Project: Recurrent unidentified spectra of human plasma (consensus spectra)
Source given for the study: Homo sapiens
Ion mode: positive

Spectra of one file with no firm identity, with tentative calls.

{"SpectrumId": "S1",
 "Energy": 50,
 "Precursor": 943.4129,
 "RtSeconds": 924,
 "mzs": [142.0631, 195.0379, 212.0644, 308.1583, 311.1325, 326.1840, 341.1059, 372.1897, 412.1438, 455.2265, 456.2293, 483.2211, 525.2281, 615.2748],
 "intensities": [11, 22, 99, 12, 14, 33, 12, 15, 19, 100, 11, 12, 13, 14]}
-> Likely formula C40H60N10O15 ([M+Na]+, ion C40H60N10NaO15+). Another ion of the same compound would help confirm this.

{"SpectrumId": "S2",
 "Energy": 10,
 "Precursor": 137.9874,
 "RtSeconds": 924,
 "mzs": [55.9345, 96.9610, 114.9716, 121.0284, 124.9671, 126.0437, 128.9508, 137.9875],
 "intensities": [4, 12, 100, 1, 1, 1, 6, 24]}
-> Reads as inorganic or metal-containing ion.

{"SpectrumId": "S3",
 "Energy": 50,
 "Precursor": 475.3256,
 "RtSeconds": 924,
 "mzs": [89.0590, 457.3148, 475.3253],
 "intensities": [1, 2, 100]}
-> [M+Na]+ of C24H44N4O4; best candidate, uncertain: O=C1CCCCC(=O)NCCCCCCNC(=O)CCCCC(=O)NCCCCCCN1. Class: Lactams. Another ion of the same compound would help confirm this.

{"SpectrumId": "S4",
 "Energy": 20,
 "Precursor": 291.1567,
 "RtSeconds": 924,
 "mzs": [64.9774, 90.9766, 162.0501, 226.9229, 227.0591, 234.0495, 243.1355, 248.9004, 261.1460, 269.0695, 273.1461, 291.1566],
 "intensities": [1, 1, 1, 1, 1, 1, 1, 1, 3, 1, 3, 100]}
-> Ion formula probably C15H24NaO4+.

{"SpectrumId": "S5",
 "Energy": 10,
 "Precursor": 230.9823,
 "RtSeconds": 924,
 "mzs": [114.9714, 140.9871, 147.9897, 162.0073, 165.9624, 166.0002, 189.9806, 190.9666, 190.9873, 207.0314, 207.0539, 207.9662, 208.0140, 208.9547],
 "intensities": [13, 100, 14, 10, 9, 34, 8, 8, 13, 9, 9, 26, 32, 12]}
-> Reads as inorganic or metal-containing ion.

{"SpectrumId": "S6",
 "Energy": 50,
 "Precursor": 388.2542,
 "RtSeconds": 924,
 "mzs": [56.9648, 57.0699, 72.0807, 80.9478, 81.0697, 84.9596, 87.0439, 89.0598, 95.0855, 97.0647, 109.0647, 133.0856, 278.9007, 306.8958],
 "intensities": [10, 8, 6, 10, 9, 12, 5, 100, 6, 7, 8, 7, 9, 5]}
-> [M+NH4]+ of C16H34O9, probably Octaethylene glycol, OCCOCCOCCOCCOCCOCCOCCOCCO.
Chance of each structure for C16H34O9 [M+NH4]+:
  Octaethylene glycol, OCCOCCOCCOCCOCCOCCOCCOCCO 0.85
  not listed 0.15

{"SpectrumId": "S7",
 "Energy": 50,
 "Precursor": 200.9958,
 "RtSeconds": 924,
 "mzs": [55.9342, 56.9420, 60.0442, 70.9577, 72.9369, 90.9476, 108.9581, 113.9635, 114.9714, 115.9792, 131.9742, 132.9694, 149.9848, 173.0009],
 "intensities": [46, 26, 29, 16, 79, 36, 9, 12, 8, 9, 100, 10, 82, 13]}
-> Reads as inorganic or metal-containing ion.

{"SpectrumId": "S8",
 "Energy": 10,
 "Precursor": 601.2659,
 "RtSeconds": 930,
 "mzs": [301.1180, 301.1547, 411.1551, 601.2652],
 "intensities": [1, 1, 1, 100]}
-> Likely formula C33H36N4O7 ([M+H]+, ion C33H37N4O7+). Class: Tetrapyrroles and derivatives. A better scan would help confirm this.

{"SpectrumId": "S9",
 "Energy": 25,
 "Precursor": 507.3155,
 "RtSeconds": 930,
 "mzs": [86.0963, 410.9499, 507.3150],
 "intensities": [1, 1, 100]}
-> Likely formula C24H44N4O6 ([M+Na]+, ion C24H44N4NaO6+). Another ion of the same compound would help confirm this.

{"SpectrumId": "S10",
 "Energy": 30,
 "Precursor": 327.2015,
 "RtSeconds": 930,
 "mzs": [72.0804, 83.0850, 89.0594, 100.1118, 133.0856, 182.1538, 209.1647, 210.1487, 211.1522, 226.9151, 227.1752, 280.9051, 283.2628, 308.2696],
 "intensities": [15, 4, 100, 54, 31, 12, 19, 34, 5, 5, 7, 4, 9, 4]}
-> [M+H]+ of C14H30O8; best candidate, uncertain: heptaethylene glycol, OCCOCCOCCOCCOCCOCCOCCO.

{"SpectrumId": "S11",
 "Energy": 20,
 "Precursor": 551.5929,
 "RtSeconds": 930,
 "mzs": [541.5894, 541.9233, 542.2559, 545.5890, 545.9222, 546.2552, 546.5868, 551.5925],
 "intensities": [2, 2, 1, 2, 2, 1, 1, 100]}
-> Reads as inorganic or metal-containing ion.

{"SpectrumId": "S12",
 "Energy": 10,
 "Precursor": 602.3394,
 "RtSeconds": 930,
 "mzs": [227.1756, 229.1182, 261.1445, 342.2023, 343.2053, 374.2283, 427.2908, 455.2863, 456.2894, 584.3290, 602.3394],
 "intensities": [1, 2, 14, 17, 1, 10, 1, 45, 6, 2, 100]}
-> Ion formula probably C27H48N5O10+.
Chance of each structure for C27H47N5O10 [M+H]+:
  CCC(C)C(NC(=O)C(CC(C)C)NC(=O)C(N)CCCCNC(=O)CCC(=O)O)C(=O)NC(CCC(=O)O)C(=O)O (in silico) 0.11
  not listed 0.89

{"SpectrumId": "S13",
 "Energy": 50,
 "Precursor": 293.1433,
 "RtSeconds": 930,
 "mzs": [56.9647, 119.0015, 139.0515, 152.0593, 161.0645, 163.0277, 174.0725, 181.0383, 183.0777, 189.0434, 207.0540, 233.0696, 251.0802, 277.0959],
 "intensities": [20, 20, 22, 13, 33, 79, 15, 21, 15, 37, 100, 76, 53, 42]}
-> Probably not a sample metabolite as such: calcium adduct ion, CaC15H25O3+.

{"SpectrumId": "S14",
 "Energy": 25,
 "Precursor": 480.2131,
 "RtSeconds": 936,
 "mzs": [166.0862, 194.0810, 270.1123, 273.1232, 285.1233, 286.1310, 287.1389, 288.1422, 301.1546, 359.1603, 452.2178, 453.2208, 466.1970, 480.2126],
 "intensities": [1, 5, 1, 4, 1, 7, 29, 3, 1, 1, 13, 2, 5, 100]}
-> Likely formula C26H29N3O6 ([M+H]+, ion C26H30N3O6+).
Chance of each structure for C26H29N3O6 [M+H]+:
  C=CC1=C(C)C(=O)NC1=Cc1[nH]c(Cc2[nH]c(C=O)c(C)c2CCC(=O)O)c(CCC(=O)O)c1C 0.33
  C=CC1=C(C)C(=Cc2[nH]c(Cc3[nH]c(C=O)c(C)c3CCC(=O)O)c(CCC(=O)O)c2C)NC1=O 0.20
  not listed 0.47

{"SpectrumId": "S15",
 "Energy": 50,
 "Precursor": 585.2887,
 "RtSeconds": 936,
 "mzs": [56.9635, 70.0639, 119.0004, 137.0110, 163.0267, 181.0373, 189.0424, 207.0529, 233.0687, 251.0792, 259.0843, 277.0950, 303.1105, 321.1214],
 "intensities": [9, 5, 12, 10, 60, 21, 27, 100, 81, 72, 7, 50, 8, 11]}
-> Ion formula probably C24H50KO13+. Another ion of the same compound would help confirm this. Some main peaks are unassigned, so the spectrum may be mixed.

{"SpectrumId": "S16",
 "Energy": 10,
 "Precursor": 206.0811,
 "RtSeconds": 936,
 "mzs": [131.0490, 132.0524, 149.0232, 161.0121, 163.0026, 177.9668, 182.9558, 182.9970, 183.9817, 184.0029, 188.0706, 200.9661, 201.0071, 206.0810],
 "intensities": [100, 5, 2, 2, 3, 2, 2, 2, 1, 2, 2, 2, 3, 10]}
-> Ion formula probably C11H12NO3+. This spectrum alone may not be enough to confirm it.

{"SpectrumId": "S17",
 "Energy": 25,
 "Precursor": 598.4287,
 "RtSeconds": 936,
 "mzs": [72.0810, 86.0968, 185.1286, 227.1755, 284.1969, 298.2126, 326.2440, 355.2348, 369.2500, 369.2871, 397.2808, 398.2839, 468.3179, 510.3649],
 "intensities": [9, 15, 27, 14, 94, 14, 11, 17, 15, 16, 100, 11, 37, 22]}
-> Ion formula probably C29H56N7O6+.

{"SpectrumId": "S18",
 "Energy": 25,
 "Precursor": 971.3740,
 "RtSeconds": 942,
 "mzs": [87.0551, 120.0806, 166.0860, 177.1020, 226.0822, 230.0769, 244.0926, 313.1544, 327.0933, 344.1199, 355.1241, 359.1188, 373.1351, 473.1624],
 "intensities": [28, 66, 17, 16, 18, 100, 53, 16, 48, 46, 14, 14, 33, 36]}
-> [M+H]+ of C42H54N10O17; a weak lead is NC(=O)CC(N)C(=O)NC(CC(=O)O)C(=O)NC(CC(N)=O)C(=O)NC(CCC(=O)O)C(=O)NC(CCC(=O)O)C(=O)NCC(=O)NC(Cc1ccccc1)C(=O)NC(Cc1ccccc1)C(=O)O or something close to it.
Chance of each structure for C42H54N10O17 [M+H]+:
  NC(=O)CC(N)C(=O)NC(CC(=O)O)C(=O)NC(CC(N)=O)C(=O)NC(CCC(=O)O)C(=O)NC(CCC(=O)O)C(=O)NCC(=O)NC(Cc1ccccc1)C(=O)NC(Cc1ccccc1)C(=O)O 0.37
  not listed 0.63

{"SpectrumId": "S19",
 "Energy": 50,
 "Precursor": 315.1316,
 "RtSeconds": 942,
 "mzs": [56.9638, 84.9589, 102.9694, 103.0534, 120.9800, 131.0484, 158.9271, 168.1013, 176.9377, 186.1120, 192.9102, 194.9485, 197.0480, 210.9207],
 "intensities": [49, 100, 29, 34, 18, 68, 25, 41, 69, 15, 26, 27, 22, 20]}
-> Probably not a sample metabolite as such: calcium adduct ion, CaC10H28N2O4Cl+.

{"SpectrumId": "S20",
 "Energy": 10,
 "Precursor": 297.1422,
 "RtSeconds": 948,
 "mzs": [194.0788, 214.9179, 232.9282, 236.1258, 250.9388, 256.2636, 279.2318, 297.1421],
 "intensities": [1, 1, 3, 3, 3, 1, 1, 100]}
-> Ion formula probably C12H22N2NaO5+. A better scan would help confirm this.

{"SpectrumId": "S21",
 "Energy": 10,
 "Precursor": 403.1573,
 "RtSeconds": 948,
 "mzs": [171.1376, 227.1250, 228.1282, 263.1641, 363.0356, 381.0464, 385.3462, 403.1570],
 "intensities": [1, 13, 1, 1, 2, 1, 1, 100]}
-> Ion formula probably C16H28NaO10+.

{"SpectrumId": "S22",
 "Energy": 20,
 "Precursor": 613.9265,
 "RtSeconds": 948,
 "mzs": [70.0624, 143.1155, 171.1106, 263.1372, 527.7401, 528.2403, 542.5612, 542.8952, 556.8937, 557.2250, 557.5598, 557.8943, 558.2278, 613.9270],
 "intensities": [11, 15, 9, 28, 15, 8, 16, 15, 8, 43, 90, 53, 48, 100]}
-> Reads as inorganic or metal-containing ion.

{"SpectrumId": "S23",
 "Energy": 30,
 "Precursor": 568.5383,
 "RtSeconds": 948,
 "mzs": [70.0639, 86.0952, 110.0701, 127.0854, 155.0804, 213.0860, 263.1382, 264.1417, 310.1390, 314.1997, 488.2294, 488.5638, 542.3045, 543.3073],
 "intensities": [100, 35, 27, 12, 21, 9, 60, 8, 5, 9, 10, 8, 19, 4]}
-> Reads as inorganic or metal-containing ion. A better scan would help confirm this.

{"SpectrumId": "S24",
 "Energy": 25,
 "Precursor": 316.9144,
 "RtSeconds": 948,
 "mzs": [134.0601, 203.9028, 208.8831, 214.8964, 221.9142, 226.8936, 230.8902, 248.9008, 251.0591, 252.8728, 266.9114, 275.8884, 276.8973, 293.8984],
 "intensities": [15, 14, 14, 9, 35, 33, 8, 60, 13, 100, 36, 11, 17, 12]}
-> Reads as inorganic or metal-containing ion.

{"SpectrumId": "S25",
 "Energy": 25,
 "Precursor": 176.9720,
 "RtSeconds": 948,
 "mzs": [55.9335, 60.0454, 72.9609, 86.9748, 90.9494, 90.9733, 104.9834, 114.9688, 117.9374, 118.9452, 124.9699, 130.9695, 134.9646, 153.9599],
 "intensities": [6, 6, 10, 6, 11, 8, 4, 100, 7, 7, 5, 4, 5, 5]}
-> Reads as inorganic or metal-containing ion.

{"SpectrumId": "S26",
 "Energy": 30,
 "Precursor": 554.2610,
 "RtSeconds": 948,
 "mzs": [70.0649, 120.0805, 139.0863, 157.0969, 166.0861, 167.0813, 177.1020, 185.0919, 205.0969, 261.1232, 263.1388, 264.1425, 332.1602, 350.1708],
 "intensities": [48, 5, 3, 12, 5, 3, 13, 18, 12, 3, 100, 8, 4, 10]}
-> [M+H]+ of C28H35N5O7; probably NCC(=O)NC(Cc1ccccc1)C(=O)NC(CO)C(=O)N1CCCC1C(=O)NC(Cc1ccccc1)C(=O)O or a near isomer. Class: Polypeptides.
Chance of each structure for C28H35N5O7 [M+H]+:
  NCC(=O)NC(Cc1ccccc1)C(=O)NC(CO)C(=O)N1CCCC1C(=O)NC(Cc1ccccc1)C(=O)O 0.77
  not listed 0.23

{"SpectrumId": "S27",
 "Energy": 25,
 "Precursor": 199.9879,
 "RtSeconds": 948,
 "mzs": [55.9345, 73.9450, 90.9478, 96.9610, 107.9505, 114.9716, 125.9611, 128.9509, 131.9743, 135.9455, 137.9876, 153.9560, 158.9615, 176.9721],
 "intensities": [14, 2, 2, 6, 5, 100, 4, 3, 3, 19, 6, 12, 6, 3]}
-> Reads as inorganic or metal-containing ion.

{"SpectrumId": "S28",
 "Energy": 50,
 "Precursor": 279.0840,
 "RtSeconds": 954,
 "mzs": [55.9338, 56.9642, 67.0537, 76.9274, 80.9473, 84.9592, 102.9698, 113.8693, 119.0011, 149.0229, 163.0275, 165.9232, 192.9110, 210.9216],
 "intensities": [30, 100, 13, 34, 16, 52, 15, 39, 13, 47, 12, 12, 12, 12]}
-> The ion is C12H16NaO6+. A better scan would help confirm this. Some main peaks are unassigned, so the spectrum may be mixed.

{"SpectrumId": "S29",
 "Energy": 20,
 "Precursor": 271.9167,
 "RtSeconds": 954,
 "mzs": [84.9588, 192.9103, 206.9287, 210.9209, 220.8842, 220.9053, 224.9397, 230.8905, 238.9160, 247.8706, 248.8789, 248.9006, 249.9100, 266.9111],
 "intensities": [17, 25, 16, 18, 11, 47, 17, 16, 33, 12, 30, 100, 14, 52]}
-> Reads as inorganic or metal-containing ion.
